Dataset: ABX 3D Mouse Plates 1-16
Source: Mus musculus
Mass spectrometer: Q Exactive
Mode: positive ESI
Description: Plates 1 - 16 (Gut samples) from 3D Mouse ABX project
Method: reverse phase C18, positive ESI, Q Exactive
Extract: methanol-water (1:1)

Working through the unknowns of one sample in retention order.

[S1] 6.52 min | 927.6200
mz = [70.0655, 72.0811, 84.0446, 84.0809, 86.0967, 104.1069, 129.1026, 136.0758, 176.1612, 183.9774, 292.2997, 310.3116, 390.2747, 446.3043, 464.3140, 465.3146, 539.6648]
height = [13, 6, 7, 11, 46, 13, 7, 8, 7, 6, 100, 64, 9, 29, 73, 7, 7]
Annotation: Tentative composition C46H93N2O12P2+. Estimated probability 0.54.
Peak formulas, by exact mass: 464.3140 C23H47NO6P+ | 310.3116 C20H40NO+ | 292.2997 C20H38N+ | 136.0758 C8H10NO+ | 129.1026 C6H13N2O+ | 104.1069 C5H14NO+ | 86.0967 C5H12N+ | 84.0809 C5H10N+ | 84.0446 C4H6NO+ | 72.0811 C4H10N+ | 70.0655 C4H8N+

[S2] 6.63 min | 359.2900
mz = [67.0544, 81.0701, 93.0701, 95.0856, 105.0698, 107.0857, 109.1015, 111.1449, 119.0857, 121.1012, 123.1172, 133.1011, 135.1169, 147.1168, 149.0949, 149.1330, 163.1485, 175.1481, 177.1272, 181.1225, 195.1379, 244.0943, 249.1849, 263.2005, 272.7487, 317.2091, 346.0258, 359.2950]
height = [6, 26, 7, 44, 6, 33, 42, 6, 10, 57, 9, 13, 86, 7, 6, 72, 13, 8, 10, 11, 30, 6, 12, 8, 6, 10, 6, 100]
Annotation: Small ions: 149.1330 C11H17+, 147.1168 C11H15+, 135.1169 C10H15+, 133.1011 C10H13+, 123.1172 C9H15+, 121.1012 C9H13+, 119.0857 C9H11+, 109.1015 C8H13+, 107.0857 C8H11+, 105.0698 C8H9+, 95.0856 C7H11+, 93.0701 C7H9+, 81.0701 C6H9+, 67.0544 C5H7+.

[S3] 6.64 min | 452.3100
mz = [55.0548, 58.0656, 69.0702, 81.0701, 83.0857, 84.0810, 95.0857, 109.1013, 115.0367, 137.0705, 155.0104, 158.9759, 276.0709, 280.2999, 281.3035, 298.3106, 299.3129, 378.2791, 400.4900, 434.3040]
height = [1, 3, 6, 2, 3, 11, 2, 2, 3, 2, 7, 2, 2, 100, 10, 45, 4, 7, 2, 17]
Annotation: Small ions: 84.0810 C5H10N+, 69.0702 C5H9+.

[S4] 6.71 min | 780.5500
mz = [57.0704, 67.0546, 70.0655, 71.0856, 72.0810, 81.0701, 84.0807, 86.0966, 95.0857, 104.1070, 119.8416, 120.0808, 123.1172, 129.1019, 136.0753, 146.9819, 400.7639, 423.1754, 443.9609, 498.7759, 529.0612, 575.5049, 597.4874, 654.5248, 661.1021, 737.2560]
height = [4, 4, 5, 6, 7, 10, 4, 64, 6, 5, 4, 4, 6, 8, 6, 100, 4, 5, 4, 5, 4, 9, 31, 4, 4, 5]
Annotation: Likely formula C42H80NO8P ([M+Na]+, ion C42H80NNaO8P+). Likely class: Glycerophospholipids. Estimated probability 0.74.
Peak formulas, by exact mass: 654.5248 C38H73NO5P+ | 575.5049 C37H67O4+ | 146.9819 C2H5NaO4P+ | 136.0753 C8H10NO+ | 123.1172 C9H15+ | 104.1070 C5H14NO+ | 95.0857 C7H11+ | 86.0966 C5H12N+ | 84.0807 C5H10N+ | 81.0701 C6H9+ | 72.0810 C4H10N+ | 71.0856 C5H11+ | 70.0655 C4H8N+ | 57.0704 C4H9+

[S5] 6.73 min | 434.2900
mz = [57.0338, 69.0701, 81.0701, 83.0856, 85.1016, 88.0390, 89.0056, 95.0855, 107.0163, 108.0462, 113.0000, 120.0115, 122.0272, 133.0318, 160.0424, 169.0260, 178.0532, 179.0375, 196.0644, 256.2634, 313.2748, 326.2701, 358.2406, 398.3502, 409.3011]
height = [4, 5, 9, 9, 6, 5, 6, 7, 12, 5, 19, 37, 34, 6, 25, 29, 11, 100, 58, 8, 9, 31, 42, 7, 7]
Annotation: Small ions: 95.0855 C7H11+, 85.1016 C6H13+, 83.0856 C6H11+, 81.0701 C6H9+, 69.0701 C5H9+.

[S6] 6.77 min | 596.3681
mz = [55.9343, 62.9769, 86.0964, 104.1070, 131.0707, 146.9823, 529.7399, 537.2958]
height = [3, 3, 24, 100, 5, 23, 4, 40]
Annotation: A weak lead: LPC 22:3, C30H56NO7P, [M+Na]+. Estimated probability 0.67.
Peak formulas, by exact mass: 537.2958 C27H47NaO7P+ | 146.9823 C2H5NaO4P+ | 131.0707 C6H11O3+ | 104.1070 C5H14NO+ | 86.0964 C5H12N+

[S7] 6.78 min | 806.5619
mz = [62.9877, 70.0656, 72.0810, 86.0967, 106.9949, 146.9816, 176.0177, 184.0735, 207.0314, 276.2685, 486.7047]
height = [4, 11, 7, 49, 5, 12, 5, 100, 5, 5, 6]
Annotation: Small ions: 86.0967 C5H12N+, 72.0810 C4H10N+, 70.0656 C4H8N+.

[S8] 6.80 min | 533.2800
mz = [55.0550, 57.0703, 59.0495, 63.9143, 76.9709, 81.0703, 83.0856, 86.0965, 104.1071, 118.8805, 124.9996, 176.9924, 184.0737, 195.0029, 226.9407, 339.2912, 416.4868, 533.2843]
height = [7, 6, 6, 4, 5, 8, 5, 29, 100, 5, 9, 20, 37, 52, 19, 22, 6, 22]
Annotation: Small ions: 104.1071 C5H14NO+, 86.0965 C5H12N+, 83.0856 C6H11+, 81.0703 C6H9+, 59.0495 C3H7O+, 57.0703 C4H9+, 55.0550 C4H7+. Commonly read as 104.1071 (choline), though other structures fit.

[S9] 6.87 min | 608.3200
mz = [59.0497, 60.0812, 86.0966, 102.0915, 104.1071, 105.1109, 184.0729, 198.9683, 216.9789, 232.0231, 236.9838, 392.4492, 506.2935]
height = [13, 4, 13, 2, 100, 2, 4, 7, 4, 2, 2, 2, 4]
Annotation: Small ions: 104.1071 C5H14NO+, 86.0966 C5H12N+, 59.0497 C3H7O+. Commonly read as 104.1071 (choline), though other structures fit.

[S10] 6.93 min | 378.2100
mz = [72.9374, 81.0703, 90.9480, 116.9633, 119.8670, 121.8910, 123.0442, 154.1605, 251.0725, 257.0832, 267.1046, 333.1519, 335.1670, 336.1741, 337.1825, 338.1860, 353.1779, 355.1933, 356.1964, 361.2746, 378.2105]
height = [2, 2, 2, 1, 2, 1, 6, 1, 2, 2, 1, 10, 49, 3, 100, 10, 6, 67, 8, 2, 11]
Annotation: Losses from the precursor: C2H7N to 333.1519. Small ions: 123.0442 C7H7O2+.

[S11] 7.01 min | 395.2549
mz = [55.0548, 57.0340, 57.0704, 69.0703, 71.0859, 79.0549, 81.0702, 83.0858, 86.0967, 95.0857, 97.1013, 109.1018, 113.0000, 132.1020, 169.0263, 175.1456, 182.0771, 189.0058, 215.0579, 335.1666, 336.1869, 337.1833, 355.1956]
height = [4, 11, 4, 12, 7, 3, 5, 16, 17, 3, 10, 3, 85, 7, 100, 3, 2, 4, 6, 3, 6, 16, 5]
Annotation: Small ions: 132.1020 C6H14NO2+, 97.1013 C7H13+, 86.0967 C5H12N+, 83.0858 C6H11+, 81.0702 C6H9+, 71.0859 C5H11+, 69.0703 C5H9+, 57.0340 C3H5O+. Commonly read as 86.0967 (leucine or isoleucine immonium), though other structures fit.

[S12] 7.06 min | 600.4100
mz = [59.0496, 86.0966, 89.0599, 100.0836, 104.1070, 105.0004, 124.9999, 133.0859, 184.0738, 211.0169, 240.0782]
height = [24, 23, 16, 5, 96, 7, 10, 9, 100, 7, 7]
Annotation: Small ions: 133.0859 C6H13O3+, 104.1070 C5H14NO+, 89.0599 C4H9O2+, 86.0966 C5H12N+, 59.0496 C3H7O+. Commonly read as 104.1070 (choline), 89.0599 (polyethylene glycol unit), though other structures fit.

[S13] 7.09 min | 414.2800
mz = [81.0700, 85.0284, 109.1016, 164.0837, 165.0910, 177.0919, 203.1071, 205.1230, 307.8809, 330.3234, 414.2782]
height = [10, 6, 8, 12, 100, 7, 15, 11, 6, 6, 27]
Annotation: Small ions: 109.1016 C8H13+, 85.0284 C4H5O2+, 81.0700 C6H9+.

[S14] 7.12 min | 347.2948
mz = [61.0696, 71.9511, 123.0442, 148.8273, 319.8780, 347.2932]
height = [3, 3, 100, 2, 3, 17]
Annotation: Tentative composition C23H39O2+. Estimated probability 0.84.
Peak formulas, by exact mass: 347.2932 precursor | 123.0442 C7H7O2+
Ranked candidates for C23H38O2 [M+H]+: hexadecyl benzoate, CCCCCCCCCCCCCCCCOC(=O)c1ccccc1, p=22% | 4-[(Z)-heptadec-10-enyl]benzene-1,2-diol, CCCCCCC=CCCCCCCCCCc1ccc(O)c(O)c1, p=5% | not listed, p=73%

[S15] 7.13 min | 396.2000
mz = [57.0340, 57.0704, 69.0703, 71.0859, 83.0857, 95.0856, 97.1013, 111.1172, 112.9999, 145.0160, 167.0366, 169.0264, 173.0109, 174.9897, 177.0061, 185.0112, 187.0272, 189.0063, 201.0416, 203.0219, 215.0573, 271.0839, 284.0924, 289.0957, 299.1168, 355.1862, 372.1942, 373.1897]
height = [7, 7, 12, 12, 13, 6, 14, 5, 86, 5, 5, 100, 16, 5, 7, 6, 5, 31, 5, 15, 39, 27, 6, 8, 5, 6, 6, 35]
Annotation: Small ions: 111.1172 C8H15+, 97.1013 C7H13+, 95.0856 C7H11+, 83.0857 C6H11+, 71.0859 C5H11+, 69.0703 C5H9+, 57.0704 C4H9+, 57.0340 C3H5O+.

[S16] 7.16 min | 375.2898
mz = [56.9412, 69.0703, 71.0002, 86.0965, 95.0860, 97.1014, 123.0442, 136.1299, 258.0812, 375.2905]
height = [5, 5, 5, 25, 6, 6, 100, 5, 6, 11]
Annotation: Small ions: 123.0442 C7H7O2+, 97.1014 C7H13+, 95.0860 C7H11+, 86.0965 C5H12N+. Commonly read as 86.0965 (leucine or isoleucine immonium), though other structures fit.

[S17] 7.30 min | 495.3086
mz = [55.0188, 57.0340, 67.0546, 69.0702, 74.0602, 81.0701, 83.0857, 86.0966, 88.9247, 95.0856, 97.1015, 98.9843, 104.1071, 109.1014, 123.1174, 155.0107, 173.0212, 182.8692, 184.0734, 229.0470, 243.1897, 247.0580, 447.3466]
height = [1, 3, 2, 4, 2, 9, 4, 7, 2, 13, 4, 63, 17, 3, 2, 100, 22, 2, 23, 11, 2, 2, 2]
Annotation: Likely formula C24H47O8P ([M+H]+, ion C24H48O8P+). Likely class: Glycerophospholipids. Estimated probability 0.98.
Peak formulas, by exact mass: 229.0470 C6H14O7P+ | 184.0734 C9H12O4+• | 173.0212 C3H10O6P+ | 155.0107 C3H8O5P+ | 98.9843 H4O4P+ | 95.0856 C7H11+ | 81.0701 C6H9+

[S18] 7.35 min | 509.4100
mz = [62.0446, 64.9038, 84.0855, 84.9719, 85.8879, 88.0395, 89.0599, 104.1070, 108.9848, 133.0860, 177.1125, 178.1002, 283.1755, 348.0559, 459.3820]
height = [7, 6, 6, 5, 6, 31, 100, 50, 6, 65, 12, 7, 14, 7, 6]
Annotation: Small ions: 133.0860 C6H13O3+, 104.1070 C5H14NO+, 89.0599 C4H9O2+, 88.0395 C3H6NO2+. Commonly read as 133.0860 (polyethylene glycol unit), 104.1070 (choline), 89.0599 (polyethylene glycol unit), though other structures fit.

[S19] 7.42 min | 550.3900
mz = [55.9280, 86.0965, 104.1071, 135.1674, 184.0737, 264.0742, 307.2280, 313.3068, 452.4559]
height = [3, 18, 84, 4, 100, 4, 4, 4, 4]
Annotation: Likely the lipid LPC 20:1 (C28H56NO7P, [M+H]+). Estimated probability 0.89.
Peak formulas, by exact mass: 184.0737 C5H15NO4P+ | 104.1071 C5H14NO+ | 86.0965 C5H12N+
